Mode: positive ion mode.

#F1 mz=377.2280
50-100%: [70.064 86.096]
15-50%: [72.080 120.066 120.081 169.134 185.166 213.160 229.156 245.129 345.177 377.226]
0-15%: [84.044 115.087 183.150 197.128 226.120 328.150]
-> Fragments with one fitting formula: 169.134 C9H17N2O+, 115.087 C5H11N2O+, 86.096 C5H12N+, 84.044 C4H6NO+. No confident formula. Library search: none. RT = 4.5 min

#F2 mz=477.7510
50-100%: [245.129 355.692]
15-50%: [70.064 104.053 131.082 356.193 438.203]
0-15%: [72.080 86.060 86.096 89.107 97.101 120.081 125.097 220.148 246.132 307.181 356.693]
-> Fragments with one fitting formula: 131.082 C5H11N2O2+, 125.097 C8H13O+, 97.101 C7H13+, 89.107 C4H13N2+, 86.096 C5H12N+, 86.060 C4H8NO+. No confident formula. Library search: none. RT = 4.6 min

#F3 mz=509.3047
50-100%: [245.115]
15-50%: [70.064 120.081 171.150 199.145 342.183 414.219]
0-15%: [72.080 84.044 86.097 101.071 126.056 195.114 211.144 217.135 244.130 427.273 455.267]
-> Fragments with one fitting formula: 101.071 C4H9N2O+, 86.097 C5H12N+, 84.044 C4H6NO+, 72.080 C4H10N+. No confident formula. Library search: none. RT = 6.0 min

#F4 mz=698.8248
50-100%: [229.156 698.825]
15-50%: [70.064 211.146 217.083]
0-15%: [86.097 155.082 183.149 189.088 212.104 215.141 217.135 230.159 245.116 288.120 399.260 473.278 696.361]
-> Fragments with one fitting formula: 155.082 C7H11N2O2+, 86.097 C5H12N+. No confident formula. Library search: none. RT = 6.2 min

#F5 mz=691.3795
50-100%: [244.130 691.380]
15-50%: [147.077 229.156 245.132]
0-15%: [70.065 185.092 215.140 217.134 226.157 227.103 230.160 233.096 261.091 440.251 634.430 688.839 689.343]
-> Fragments with one fitting formula: 147.077 C5H11N2O3+. Candidate ion formulas, none certain: C36H55N2O11+ (score 0.11, explains 78%). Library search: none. RT = 6.2 min

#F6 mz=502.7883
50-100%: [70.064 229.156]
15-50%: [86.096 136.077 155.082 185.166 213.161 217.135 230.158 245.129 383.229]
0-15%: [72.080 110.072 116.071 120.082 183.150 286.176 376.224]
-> Fragments with one fitting formula: 155.082 C7H11N2O2+, 136.077 C8H10NO+, 116.071 C5H10NO2+, 110.072 C5H8N3+, 86.096 C5H12N+. No confident formula. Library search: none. RT = 7.0 min

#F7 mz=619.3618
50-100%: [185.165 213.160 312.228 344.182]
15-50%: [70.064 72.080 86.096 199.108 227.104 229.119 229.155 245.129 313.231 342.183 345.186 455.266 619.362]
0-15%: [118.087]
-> Fragments with one fitting formula: 118.087 C5H12NO2+, 86.096 C5H12N+. No confident formula. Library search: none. RT = 7.4 min

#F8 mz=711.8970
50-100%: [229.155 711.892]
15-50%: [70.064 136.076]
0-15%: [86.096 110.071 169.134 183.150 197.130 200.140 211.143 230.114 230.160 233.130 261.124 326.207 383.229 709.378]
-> Fragments with one fitting formula: 169.134 C9H17N2O+, 136.076 C8H10NO+, 110.071 C5H8N3+. No confident formula. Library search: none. RT = 7.8 min

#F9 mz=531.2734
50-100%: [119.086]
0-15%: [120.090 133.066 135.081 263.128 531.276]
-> Fragments with one fitting formula: 119.086 C9H11+. Candidate ion formulas, none certain: C25H43N2O8S+ (score 0.46, explains 100%). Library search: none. RT = 15.5 min

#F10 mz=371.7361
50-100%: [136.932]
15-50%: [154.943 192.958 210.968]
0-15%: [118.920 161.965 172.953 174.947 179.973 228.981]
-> Reads as inorganic or metal-containing ion. Estimated probability 0.80. RT = 17.7 min

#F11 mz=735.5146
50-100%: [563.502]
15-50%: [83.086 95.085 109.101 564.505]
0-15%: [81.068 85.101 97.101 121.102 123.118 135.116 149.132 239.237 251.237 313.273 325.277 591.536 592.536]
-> Composition C39H76O10P+; not identified further. Class: Glycerophospholipids. Estimated probability 1.00. RT = 18.4 min.
Annotated peaks: 591.536 C38H71O4+ | 313.273 C19H37O3+ | 251.237 C17H31O+ | 239.237 C16H31O+ | 123.118 C9H15+ | 121.102 C9H13+ | 109.101 C8H13+ | 97.101 C7H13+ | 95.085 C7H11+ | 85.101 C6H13+ | 83.086 C6H11+

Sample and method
Organism: Burkholderia
Instrument: impact
Run details: time: 24 h; medium: LB; extract: solid-phase extraction; strain: Burkholderia dolosa AU1058
Data set: Burkholderia trimethoprim LB
